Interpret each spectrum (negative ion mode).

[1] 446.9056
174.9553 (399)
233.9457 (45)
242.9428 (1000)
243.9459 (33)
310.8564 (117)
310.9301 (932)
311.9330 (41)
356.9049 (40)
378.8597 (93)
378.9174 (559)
Likely inorganic or metal-containing ion. CE 10.

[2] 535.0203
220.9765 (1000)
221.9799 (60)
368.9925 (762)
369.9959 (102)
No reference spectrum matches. Ranked ion formulas (unconfirmed): C22H17O12P2- 0.33. CE 25.

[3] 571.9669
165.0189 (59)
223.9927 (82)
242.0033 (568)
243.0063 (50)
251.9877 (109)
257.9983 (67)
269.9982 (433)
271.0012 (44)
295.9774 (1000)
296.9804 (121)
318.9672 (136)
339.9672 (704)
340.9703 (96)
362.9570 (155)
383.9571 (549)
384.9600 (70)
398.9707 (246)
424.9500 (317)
Likely inorganic or metal-containing ion. CE 30.

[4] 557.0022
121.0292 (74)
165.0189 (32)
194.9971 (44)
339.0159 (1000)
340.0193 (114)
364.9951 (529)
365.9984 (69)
Likely inorganic or metal-containing ion. This scan alone may not settle the call. CE 50.

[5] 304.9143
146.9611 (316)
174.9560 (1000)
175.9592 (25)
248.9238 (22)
Likely inorganic or metal-containing ion. This scan alone may not settle the call. CE 25.

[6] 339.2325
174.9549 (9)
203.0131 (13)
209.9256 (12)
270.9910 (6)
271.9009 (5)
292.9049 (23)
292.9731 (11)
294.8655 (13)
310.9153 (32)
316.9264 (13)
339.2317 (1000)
Composition C23H31O2-; not identified further. This scan alone may not settle the call. CE 10.

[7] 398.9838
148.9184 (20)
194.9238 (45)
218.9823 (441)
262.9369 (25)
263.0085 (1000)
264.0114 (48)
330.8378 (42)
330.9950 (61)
Likely inorganic or metal-containing ion. This scan alone may not settle the call. CE 20.

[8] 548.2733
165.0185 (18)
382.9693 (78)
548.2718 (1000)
Composition C26H38N5O8-; not identified further. This scan alone may not settle the call. CE 10.

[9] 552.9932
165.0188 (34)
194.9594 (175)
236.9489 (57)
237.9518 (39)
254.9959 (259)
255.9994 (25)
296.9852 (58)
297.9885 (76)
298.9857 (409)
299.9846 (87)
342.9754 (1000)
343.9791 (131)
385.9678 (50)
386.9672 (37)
Likely inorganic or metal-containing ion. CE 20.

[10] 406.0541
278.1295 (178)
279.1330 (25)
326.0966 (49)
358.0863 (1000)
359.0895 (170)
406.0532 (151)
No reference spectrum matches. Ranked ion formulas (unconfirmed): C17H16N3O5S2- 0.31. CE 25.

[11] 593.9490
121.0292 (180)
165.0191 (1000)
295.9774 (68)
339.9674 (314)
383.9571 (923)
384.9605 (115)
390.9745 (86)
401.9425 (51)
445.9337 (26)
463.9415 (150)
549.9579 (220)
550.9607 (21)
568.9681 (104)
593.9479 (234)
Likely inorganic or metal-containing ion. CE 20.

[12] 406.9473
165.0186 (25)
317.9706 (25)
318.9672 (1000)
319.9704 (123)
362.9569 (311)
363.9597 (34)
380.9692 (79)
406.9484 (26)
Likely inorganic or metal-containing ion. CE 25.

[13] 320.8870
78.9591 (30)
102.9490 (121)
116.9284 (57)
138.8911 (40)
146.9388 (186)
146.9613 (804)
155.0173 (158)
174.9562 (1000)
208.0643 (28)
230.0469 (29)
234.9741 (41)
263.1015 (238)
Likely inorganic or metal-containing ion. CE 30.

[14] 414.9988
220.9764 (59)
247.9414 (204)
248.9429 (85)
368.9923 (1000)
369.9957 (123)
Likely inorganic or metal-containing ion. This scan alone may not settle the call. CE 10.

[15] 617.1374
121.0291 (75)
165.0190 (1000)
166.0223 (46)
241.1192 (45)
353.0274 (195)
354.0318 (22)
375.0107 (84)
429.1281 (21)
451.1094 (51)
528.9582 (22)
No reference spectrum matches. Formula: undetermined. CE 25.

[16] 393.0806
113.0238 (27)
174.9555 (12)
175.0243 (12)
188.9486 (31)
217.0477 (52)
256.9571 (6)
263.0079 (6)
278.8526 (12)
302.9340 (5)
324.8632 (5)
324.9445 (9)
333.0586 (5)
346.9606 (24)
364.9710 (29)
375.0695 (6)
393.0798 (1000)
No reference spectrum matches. Formula: undetermined. Mass differences fit H2O to 375.0695, C2H4O2 to 333.0586, C6H8O6 to 217.0477. Fragments with one fitting formula: 113.0238 C5H5O3-. CE 20.

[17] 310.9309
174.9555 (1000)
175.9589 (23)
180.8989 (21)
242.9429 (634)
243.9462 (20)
Likely inorganic or metal-containing ion. CE 10.

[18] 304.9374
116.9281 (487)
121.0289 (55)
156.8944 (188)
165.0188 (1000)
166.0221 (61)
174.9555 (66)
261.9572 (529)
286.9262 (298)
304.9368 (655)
Likely inorganic or metal-containing ion. CE 10.

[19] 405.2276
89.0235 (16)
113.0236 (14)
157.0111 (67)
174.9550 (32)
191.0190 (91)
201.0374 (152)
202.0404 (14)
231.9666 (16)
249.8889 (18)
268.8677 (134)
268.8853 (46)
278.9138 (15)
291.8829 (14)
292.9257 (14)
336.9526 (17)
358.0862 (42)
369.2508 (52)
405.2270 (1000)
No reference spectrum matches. Formula: undetermined. Mass differences fit HCl to 369.2508. Fragments with one fitting formula: 113.0236 C5H5O3-. CE 20.

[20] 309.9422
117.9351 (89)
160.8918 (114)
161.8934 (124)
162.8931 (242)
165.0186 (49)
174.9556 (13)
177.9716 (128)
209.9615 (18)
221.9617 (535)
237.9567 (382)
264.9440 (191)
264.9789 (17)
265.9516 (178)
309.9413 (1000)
Likely inorganic or metal-containing ion. CE 10.

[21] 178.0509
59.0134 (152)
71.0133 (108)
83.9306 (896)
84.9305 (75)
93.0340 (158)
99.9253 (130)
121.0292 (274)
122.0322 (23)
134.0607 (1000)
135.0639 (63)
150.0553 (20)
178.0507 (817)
Ion formula probably C9H8NO3-. This spectrum alone may not be enough to confirm it. CE 20.

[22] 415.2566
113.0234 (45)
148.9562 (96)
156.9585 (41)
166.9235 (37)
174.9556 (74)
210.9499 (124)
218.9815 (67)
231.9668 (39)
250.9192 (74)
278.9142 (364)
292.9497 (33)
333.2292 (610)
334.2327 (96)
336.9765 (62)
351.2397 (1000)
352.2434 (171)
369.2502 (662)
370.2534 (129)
Ion formula probably C19H35N4O6-. This scan alone may not settle the call. CE 30.

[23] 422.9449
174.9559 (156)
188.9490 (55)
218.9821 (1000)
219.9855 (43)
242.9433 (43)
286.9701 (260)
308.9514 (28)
Likely inorganic or metal-containing ion. CE 20.

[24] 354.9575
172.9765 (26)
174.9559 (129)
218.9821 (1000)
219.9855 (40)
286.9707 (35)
Likely inorganic or metal-containing ion. CE 20.

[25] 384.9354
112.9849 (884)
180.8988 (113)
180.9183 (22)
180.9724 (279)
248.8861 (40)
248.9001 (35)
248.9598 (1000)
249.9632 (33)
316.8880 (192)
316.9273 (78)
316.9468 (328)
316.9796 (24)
Reads as salt cluster ion (C6O6F9Na2-). CE 10.

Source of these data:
Study organism: Homo sapiens
Data set: Recurrent unidentified spectra of human plasma (consensus spectra)
